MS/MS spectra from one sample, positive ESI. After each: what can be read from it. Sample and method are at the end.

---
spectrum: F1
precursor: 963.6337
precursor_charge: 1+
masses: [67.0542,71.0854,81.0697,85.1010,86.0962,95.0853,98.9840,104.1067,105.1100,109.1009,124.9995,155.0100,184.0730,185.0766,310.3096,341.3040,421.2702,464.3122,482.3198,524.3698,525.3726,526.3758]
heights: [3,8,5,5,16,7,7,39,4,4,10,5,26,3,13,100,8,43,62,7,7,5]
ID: The ion at 482.3198 would be the monomer if this is a proton-bound dimer. Fragments with one fitting formula: 104.1067 C5H14NO+, 95.0853 C7H11+, 86.0962 C5H12N+, 85.1010 C6H13+, 71.0854 C5H11+. Formula: undetermined. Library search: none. Eluted at 182 s.

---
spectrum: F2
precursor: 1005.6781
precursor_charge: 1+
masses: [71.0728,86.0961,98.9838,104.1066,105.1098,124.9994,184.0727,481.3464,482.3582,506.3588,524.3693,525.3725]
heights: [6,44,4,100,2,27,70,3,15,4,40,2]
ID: Fragments with one fitting formula: 104.1066 C5H14NO+, 86.0961 C5H12N+. Formula: undetermined. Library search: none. Eluted at 184 s.

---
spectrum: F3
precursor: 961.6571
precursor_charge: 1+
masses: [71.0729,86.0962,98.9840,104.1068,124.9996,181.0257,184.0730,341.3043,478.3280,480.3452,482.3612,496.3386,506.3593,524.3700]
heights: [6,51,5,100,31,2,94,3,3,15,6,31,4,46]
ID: Fragments with one fitting formula: 104.1068 C5H14NO+, 86.0962 C5H12N+. Formula: undetermined. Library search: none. Eluted at 184 s.

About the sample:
Organism: Mus musculus
Instrument: Q Exactive
Stomach position: left
Method: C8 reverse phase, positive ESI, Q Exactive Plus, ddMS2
Health: Chagas disease (infected)
Material: stomach tissue
Time: 12 days
Project: Mice GIMap Stomach Positive
Repository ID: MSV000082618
